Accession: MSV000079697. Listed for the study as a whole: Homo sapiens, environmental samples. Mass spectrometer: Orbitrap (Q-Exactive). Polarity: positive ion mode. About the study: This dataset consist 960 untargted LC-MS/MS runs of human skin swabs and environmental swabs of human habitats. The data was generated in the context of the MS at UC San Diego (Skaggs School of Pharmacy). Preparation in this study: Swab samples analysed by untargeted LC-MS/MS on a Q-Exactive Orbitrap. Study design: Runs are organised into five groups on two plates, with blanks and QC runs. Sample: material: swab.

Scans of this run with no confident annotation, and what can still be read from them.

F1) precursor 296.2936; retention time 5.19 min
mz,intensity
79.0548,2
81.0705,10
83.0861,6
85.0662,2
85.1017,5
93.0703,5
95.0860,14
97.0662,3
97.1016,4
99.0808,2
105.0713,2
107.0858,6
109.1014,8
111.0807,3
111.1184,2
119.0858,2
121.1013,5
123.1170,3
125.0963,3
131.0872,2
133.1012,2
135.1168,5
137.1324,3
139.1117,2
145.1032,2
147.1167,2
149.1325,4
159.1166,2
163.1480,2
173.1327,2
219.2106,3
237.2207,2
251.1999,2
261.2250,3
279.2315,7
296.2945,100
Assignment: Tentative composition C19H38NO+. A better scan would help confirm this.
Peak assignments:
- 79.0548 C6H7+
- 81.0705 C6H9+
- 83.0861 C6H11+
- 85.1017 C6H13+
- 93.0703 C7H9+
- 95.0860 C7H11+
- 97.1016 C7H13+ (loss of C12H25NO)
- 99.0808 C6H11O+ (loss of C13H27N)
- 107.0858 C8H11+ (loss of C11H27NO)
- 109.1014 C8H13+ (loss of C11H25NO)
- 111.0807 C7H11O+ (loss of C12H27N)
- 119.0858 C9H11+ (loss of C10H27NO)
- 121.1013 C9H13+ (loss of C10H25NO)
- 123.1170 C9H15+ (loss of C10H23NO)
- 125.0963 C8H13O+ (loss of C11H25N)
- 133.1012 C10H13+ (loss of C9H25NO)
- 135.1168 C10H15+ (loss of C9H23NO)
- 137.1324 C10H17+ (loss of C9H21NO)
- 139.1117 C9H15O+ (loss of C10H23N)
- 147.1167 C11H15+ (loss of C8H23NO)
- 149.1325 C11H17+ (loss of C8H21NO)
- 219.2106 C16H27+ (loss of C3H11NO)
- 237.2207 C16H29O+ (loss of C3H9N)
- 296.2945 C19H38NO+ precursor

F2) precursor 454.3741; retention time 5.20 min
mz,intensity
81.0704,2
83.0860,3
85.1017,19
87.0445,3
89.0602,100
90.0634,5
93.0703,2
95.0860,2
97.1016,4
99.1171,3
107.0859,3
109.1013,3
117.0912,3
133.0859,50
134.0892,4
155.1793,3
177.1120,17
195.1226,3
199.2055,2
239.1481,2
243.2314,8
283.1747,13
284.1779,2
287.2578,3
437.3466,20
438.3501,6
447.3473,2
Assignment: Tentatively CCCCCCCCCCCOCCOCCOCCOCCOCCOCCO or a related isomer (C23H48O7, [M+NH4]+). Class: Organooxygen compounds.
Peak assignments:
- 85.1017 C6H13+
- 89.0602 C4H9O2+
- 133.0859 C6H13O3+
- 177.1120 C8H17O4+
- 243.2314 C15H31O2+
- 283.1747 C12H27O7+ (loss of C11H25N)
- 437.3466 C23H49O7+ (loss of NH3)
Possible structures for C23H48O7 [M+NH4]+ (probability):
- CCCCCCCCCCCOCCOCCOCCOCCOCCOCCO: 0.66
- other: 0.34

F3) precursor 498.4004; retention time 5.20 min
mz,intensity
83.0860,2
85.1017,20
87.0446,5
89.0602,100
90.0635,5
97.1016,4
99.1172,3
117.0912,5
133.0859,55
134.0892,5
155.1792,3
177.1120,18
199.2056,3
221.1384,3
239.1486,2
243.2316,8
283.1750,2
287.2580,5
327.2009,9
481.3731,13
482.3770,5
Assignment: Tentatively CCCCCCCCCCCOCCOCCOCCOCCOCCOCCOCCO or a related isomer (C25H52O8, [M+NH4]+). Class: Organooxygen compounds.
Peak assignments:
- 85.1017 C6H13+
- 87.0446 C4H7O2+
- 89.0602 C4H9O2+
- 97.1016 C7H13+
- 117.0912 C6H13O2+
- 133.0859 C6H13O3+
- 177.1120 C8H17O4+
- 243.2316 C15H31O2+
- 327.2009 C14H31O8+ (loss of C11H25N)
- 481.3731 C25H53O8+ (loss of NH3)
Possible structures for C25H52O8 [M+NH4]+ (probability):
- CCCCCCCCCCCOCCOCCOCCOCCOCCOCCOCCO: 0.56
- other: 0.44

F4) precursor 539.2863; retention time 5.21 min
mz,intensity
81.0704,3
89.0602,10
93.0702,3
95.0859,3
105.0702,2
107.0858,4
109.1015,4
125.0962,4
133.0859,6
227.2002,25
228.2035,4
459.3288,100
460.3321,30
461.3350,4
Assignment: C23H48NaO10S+; most likely C23H48O10S as [M+Na]+. No structure assigned. Class: Organic sulfuric acids and derivatives. Another ion of the same compound would help confirm this.
Peak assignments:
- 89.0602 C4H9O2+
- 107.0858 C8H11+
- 133.0859 C6H13O3+
- 227.2002 C14H27O2+
- 459.3288 C23H48NaO7+ (loss of SO3)

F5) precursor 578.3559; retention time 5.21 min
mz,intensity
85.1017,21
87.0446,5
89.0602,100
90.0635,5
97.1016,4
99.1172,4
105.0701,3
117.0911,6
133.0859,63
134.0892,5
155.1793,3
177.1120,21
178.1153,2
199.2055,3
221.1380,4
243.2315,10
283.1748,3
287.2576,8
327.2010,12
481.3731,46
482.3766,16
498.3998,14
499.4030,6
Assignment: Tentatively CCCCCCCCCCCOCCOCCOCCOCCOCCOCCOCCOS(=O)(=O)O or a related isomer (C25H52O11S, [M+NH4]+). Class: Organic sulfuric acids and derivatives.
Peak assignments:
- 85.1017 C6H13+
- 87.0446 C4H7O2+
- 89.0602 C4H9O2+
- 97.1016 C7H13+
- 117.0911 C6H13O2+
- 133.0859 C6H13O3+
- 177.1120 C8H17O4+
- 221.1380 C10H21O5+
- 243.2315 C15H31O2+
- 287.2576 C17H35O3+
- 327.2010 C14H31O8+
- 481.3731 C25H53O8+ (loss of H3NO3S)
Possible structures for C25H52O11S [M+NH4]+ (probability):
- CCCCCCCCCCCOCCOCCOCCOCCOCCOCCOCCOS(=O)(=O)O: 0.52
- other: 0.48

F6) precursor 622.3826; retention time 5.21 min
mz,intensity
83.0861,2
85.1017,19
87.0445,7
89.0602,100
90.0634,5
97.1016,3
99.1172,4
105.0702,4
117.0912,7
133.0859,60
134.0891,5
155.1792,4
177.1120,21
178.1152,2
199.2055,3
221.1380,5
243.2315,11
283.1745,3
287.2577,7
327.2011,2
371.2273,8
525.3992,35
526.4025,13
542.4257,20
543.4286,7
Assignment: C27H60NO12S+; most likely C27H56O12S as [M+NH4]+. No structure assigned.
Peak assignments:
- 85.1017 C6H13+
- 87.0445 C4H7O2+
- 89.0602 C4H9O2+
- 117.0912 C6H13O2+
- 133.0859 C6H13O3+
- 177.1120 C8H17O4+
- 221.1380 C10H21O5+
- 243.2315 C15H31O2+
- 287.2577 C17H35O3+
- 371.2273 C16H35O9+
- 525.3992 C27H57O9+ (loss of H3NO3S)
Possible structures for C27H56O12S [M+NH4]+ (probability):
- CCCCCCCCCCCOCCOCCOCCOCCOCCOCCOCCOCCOS(=O)(=O)O (in silico): 0.16
- other: 0.84

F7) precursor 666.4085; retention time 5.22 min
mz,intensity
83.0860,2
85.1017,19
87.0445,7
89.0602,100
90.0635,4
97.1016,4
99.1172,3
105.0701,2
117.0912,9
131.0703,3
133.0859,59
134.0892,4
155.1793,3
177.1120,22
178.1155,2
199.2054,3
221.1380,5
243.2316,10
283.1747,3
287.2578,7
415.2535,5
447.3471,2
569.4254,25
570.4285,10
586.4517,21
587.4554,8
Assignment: C29H64NO13S+; most likely C29H60O13S as [M+NH4]+. No structure assigned.
Peak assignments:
- 85.1017 C6H13+
- 87.0445 C4H7O2+
- 89.0602 C4H9O2+
- 97.1016 C7H13+
- 117.0912 C6H13O2+
- 133.0859 C6H13O3+
- 177.1120 C8H17O4+
- 221.1380 C10H21O5+
- 243.2316 C15H31O2+
- 287.2578 C17H35O3+
- 415.2535 C18H39O10+
- 569.4254 C29H61O10+ (loss of H3NO3S)
Possible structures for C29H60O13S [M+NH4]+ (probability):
- CCCCCCCCCCCOCCOCCOCCOCCOCCOCCOCCOCCOCCOS(=O)(=O)O (in silico): 0.15
- other: 0.85

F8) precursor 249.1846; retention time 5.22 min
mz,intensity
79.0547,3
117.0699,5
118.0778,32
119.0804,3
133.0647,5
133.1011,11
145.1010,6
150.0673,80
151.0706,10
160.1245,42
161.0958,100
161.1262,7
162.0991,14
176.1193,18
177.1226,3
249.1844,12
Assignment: C16H25O2+; most likely C16H24O2 as [M+H]+. No structure assigned.
Peak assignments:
- 117.0699 C9H9+ (loss of C7H16O2)
- 118.0778 C9H10+•
- 133.0647 C9H9O+ (loss of C7H16O)
- 133.1011 C10H13+ (loss of C6H12O2)
- 145.1010 C11H13+ (loss of C5H12O2)
- 150.0673 C9H10O2+•
- 160.1245 C12H16+•
- 161.0958 C11H13O+ (loss of C5H12O)
- 176.1193 C12H16O+•
- 249.1844 C16H25O2+ precursor

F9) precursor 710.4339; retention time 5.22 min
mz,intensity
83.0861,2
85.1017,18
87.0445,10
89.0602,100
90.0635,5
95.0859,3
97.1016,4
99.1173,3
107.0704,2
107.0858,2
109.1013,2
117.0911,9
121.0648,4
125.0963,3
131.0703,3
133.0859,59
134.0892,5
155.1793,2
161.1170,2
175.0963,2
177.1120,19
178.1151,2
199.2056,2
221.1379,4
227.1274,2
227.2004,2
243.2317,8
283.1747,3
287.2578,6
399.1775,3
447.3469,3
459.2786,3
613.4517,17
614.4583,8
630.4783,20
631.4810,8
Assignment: Tentative composition C34H64NO14+. Another ion of the same compound would help confirm this.
Peak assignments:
- 85.1017 C6H13+
- 87.0445 C4H7O2+
- 89.0602 C4H9O2+
- 97.1016 C7H13+
- 117.0911 C6H13O2+
- 133.0859 C6H13O3+
- 177.1120 C8H17O4+
- 221.1379 C10H21O5+
- 243.2317 C15H31O2+
- 287.2578 C17H35O3+

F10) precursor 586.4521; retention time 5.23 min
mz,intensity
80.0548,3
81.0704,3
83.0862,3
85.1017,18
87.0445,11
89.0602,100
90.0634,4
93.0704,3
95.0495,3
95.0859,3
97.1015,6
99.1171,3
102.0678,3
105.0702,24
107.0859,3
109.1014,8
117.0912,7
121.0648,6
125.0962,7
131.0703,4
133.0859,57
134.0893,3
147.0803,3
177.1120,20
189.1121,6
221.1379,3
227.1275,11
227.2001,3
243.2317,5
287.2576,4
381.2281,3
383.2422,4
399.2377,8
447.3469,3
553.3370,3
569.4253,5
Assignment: Tentatively CCCCCCCCCCCOCCOCCOCCOCCOCCOCCOCCOCCOCCO or a related isomer (C29H60O10, [M+NH4]+). Class: Organooxygen compounds.
Peak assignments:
- 85.1017 C6H13+
- 87.0445 C4H7O2+
- 89.0602 C4H9O2+
- 97.1015 C7H13+
- 105.0702 C8H9+
- 109.1014 C8H13+
- 117.0912 C6H13O2+
- 121.0648 C8H9O+
- 125.0962 C8H13O+
- 133.0859 C6H13O3+
- 177.1120 C8H17O4+
- 189.1121 C9H17O4+
- 227.1275 C12H19O4+
- 243.2317 C15H31O2+
- 569.4253 C29H61O10+ (loss of NH3)
Possible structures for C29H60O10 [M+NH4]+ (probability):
- CCCCCCCCCCCOCCOCCOCCOCCOCCOCCOCCOCCOCCO: 0.67
- other: 0.33

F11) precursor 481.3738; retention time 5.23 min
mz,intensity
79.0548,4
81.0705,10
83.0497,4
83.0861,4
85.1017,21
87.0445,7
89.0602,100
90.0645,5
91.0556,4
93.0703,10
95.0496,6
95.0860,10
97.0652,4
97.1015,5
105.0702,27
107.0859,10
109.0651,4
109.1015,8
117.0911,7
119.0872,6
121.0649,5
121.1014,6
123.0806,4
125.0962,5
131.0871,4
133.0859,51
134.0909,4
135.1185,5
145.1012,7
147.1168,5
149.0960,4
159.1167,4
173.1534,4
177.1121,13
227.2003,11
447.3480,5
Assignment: Tentative composition C25H53O8+. Another ion of the same compound would help confirm this.
Peak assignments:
- 81.0705 C6H9+
- 83.0861 C6H11+
- 85.1017 C6H13+
- 87.0445 C4H7O2+
- 89.0602 C4H9O2+
- 93.0703 C7H9+
- 95.0496 C6H7O+
- 95.0860 C7H11+
- 97.0652 C6H9O+
- 97.1015 C7H13+
- 105.0702 C8H9+
- 107.0859 C8H11+
- 109.0651 C7H9O+
- 109.1015 C8H13+
- 117.0911 C6H13O2+
- 121.0649 C8H9O+
- 121.1014 C9H13+
- 123.0806 C8H11O+
- 125.0962 C8H13O+
- 133.0859 C6H13O3+
- 145.1012 C11H13+
- 147.1168 C11H15+
- 149.0960 C10H13O+
- 159.1167 C12H15+
- 173.1534 C10H21O2+
- 177.1121 C8H17O4+
- 227.2003 C14H27O2+

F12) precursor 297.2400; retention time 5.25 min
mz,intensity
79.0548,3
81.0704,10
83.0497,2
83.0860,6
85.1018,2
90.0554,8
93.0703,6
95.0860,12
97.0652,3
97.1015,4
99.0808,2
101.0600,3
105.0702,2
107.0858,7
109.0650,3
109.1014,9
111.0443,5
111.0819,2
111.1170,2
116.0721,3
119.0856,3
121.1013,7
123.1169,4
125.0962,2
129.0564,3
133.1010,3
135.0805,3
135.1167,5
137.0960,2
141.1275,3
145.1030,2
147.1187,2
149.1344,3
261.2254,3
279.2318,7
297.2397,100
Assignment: C16H34NaO3+; most likely C16H34O3 as [M+Na]+. No structure assigned. Another ion of the same compound would help confirm this.
Peak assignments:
- 79.0548 C6H7+
- 81.0704 C6H9+
- 83.0497 C5H7O+
- 83.0860 C6H11+
- 85.1018 C6H13+
- 93.0703 C7H9+
- 95.0860 C7H11+
- 97.0652 C6H9O+
- 97.1015 C7H13+
- 99.0808 C6H11O+ (loss of C10H23NaO2)
- 101.0600 C5H9O2+ (loss of C11H25NaO)
- 107.0858 C8H11+ (loss of C8H23NaO3)
- 109.1014 C8H13+ (loss of C8H21NaO3)
- 111.1170 C8H15+ (loss of C8H19NaO3)
- 121.1013 C9H13+ (loss of C7H21NaO3)
- 123.1169 C9H15+ (loss of C7H19NaO3)
- 125.0962 C8H13O+ (loss of C8H21NaO2)
- 135.1167 C10H15+ (loss of C6H19NaO3)
- 141.1275 C9H17O+ (loss of C7H17NaO2)
- 297.2397 C16H34NaO3+ precursor

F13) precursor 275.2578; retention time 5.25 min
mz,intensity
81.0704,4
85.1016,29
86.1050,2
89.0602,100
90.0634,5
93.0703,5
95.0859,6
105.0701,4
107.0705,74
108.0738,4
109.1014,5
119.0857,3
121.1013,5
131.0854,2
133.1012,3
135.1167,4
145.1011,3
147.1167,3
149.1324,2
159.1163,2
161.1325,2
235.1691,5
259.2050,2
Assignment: [M+H]+ of C16H34O3; probably 2-(2-dodecoxyethoxy)ethanol, CCCCCCCCCCCCOCCOCCO or a near isomer. Class: Organooxygen compounds.
Peak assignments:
- 85.1016 C6H13+ (loss of C10H22O3)
- 93.0703 C7H9+ (loss of C9H26O3)
- 95.0859 C7H11+ (loss of C9H24O3)
- 107.0705 C4H11O3+ (loss of C12H24)
- 109.1014 C8H13+ (loss of C8H22O3)
- 121.1013 C9H13+ (loss of C7H22O3)
Possible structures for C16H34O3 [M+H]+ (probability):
- 2-(2-dodecoxyethoxy)ethanol, CCCCCCCCCCCCOCCOCCO: 0.73
- other: 0.27

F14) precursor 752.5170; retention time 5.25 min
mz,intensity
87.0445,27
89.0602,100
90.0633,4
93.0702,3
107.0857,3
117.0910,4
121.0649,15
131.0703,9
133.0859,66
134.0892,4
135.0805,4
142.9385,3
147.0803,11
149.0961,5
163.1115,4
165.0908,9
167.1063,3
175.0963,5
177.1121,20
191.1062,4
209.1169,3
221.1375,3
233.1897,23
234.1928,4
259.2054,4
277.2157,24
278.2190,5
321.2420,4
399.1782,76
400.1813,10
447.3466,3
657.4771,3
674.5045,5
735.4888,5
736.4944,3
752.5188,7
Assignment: [M+NH4]+ of C38H70O13; best candidate, uncertain: CC(C)(C)CC(C)(C)c1ccc(OCCOCCOCCOCCOCCOCCOCCOCCOCCOCCOCCOCCO)cc1.
Peak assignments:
- 87.0445 C4H7O2+
- 89.0602 C4H9O2+
- 121.0649 C8H9O+
- 131.0703 C6H11O3+
- 133.0859 C6H13O3+
- 147.0803 C10H11O+
- 149.0961 C10H13O+
- 165.0908 C10H13O2+
- 175.0963 C8H15O4+
- 177.1121 C8H17O4+
- 233.1897 C16H25O+
- 277.2157 C18H29O2+
- 321.2420 C20H33O3+
- 735.4888 C38H71O13+ (loss of NH3)
- 752.5188 C38H74NO13+ precursor
Possible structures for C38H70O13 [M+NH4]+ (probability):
- CC(C)(C)CC(C)(C)c1ccc(OCCOCCOCCOCCOCCOCCOCCOCCOCCOCCOCCOCCO)cc1: 0.56
- CCCCCCCCc1ccc(OCCOCCOCCOCCOCCOCCOCCOCCOCCOCCOCCOCCO)cc1: 0.08
- other: 0.36

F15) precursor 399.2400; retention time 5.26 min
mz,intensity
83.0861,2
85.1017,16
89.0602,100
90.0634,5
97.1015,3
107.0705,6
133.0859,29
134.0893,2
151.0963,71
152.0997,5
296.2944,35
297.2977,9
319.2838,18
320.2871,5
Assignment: Tentatively 2-[2-(2-dodecoxyethoxy)ethoxy]ethyl hydrogen sulfate, CCCCCCCCCCCCOCCOCCOCCOS(=O)(=O)O or a related isomer (C18H38O7S, [M+H]+).
Peak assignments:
- 85.1017 C6H13+
- 89.0602 C4H9O2+
- 107.0705 C4H11O3+
- 133.0859 C6H13O3+
- 151.0963 C6H15O4+
- 319.2838 C18H39O4+ (loss of SO3)
Possible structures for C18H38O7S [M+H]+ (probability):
- 2-[2-(2-dodecoxyethoxy)ethoxy]ethyl hydrogen sulfate, CCCCCCCCCCCCOCCOCCOCCOS(=O)(=O)O: 0.63
- other: 0.37
